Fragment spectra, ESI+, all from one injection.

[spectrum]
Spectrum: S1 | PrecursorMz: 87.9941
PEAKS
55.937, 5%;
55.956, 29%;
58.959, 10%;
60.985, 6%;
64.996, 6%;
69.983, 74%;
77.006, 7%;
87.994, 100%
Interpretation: Reads as inorganic or metal-containing ion. Observed at 22.3 min.

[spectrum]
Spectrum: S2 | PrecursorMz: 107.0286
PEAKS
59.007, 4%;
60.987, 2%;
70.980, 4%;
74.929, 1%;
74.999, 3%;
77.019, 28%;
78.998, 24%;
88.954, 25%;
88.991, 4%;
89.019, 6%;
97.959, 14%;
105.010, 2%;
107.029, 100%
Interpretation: Mass differences fit H2O to 89.019, C2H4 to 78.998, CH2O to 77.019. Observed at 22.3 min.

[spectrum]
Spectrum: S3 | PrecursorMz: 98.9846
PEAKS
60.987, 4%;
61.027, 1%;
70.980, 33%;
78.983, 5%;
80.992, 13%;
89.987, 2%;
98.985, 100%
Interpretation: Reads as inorganic or metal-containing ion. Observed at 22.3 min.

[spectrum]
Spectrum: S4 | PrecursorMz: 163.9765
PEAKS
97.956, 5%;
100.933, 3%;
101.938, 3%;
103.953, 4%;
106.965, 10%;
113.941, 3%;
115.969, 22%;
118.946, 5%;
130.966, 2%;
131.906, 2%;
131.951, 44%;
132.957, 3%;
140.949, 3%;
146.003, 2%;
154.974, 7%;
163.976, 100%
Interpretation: Reads as inorganic or metal-containing ion. Observed at 22.4 min.

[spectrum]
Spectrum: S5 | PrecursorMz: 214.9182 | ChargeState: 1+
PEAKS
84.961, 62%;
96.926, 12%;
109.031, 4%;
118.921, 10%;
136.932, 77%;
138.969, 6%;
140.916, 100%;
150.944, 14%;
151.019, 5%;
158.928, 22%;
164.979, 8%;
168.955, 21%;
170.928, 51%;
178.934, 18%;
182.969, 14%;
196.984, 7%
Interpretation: Reads as inorganic or metal-containing ion. Observed at 22.4 min.

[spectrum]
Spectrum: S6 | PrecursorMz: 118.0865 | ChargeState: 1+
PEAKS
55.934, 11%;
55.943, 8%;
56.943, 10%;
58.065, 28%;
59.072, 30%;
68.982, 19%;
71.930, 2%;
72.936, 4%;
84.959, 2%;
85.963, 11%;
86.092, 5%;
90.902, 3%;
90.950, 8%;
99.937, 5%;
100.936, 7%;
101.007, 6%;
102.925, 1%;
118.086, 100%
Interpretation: Ion formula C5H12NO2+; adduct and structure open. Observed at 22.4 min.

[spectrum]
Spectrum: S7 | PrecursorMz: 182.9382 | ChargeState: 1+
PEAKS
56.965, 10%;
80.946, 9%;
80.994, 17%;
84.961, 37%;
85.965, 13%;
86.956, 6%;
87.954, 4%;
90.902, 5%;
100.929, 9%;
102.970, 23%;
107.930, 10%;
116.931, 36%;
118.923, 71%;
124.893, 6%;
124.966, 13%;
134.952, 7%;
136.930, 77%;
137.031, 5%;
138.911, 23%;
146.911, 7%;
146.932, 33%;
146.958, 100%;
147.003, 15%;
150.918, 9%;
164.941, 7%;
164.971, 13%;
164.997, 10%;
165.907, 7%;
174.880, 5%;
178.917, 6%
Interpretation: Reads as inorganic or metal-containing ion. Observed at 22.4 min.

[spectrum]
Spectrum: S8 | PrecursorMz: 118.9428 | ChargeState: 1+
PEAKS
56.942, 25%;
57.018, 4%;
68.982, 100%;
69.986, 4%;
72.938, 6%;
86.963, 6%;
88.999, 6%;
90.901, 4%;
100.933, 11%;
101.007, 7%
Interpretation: Reads as inorganic or metal-containing ion. Observed at 22.4 min.

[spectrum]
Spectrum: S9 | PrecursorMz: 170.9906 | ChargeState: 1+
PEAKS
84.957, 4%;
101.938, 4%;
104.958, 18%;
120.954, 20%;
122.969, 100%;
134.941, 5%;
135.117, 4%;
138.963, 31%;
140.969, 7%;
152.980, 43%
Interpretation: Reads as inorganic or metal-containing ion. Observed at 22.5 min.

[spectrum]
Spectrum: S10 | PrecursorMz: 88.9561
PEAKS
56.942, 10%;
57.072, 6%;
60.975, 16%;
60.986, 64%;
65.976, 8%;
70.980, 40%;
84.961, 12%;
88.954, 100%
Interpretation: Reads as inorganic or metal-containing ion. Observed at 22.5 min.

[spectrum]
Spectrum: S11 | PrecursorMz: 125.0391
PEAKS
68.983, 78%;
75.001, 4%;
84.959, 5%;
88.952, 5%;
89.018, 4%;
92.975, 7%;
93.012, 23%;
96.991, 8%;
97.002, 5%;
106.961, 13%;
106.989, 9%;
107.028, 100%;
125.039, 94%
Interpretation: Reads as aluminium adduct ion (AlC2H10O4+). Observed at 22.5 min.

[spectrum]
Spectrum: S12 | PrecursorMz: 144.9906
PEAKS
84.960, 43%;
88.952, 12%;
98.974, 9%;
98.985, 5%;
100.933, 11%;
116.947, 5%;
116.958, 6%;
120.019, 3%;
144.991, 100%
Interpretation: Reads as inorganic or metal-containing ion. Observed at 22.6 min.

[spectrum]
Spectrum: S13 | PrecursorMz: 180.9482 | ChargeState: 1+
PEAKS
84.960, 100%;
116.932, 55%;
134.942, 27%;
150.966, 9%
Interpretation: Reads as inorganic or metal-containing ion. Observed at 22.6 min.

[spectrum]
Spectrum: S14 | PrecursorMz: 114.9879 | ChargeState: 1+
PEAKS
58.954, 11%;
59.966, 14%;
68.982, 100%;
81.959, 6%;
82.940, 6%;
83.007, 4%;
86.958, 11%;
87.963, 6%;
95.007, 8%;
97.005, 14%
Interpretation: Reads as inorganic or metal-containing ion. Observed at 22.6 min.

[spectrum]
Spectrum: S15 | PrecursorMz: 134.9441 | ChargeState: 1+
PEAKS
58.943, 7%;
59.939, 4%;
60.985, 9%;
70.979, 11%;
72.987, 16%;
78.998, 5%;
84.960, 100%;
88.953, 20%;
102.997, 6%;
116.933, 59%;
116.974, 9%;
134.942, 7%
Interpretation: Reads as inorganic or metal-containing ion. Observed at 22.6 min.

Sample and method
Sample origin: Mus musculus
Acquired on: 6545 Q-TOF LC/MS
Preparation in this study: BALF extracted with chloroform-methanol-water (1:3:1); LC-MS/MS on Agilent 6545 Q-TOF, Poroshell 120 SB-C18 column (2.1 x 100 mm, 2.7 um), positive electrospray.
Sample: material: bronchoalveolar lavage fluid; latitude and longitude as deposited: 40.00 N, 83.02 W; extract: chloroform-methanol-water (1:3:1); treatment: IL-4 engineered extracellular vesicles; health: ARDS (acute respiratory distress syndrome)
Study: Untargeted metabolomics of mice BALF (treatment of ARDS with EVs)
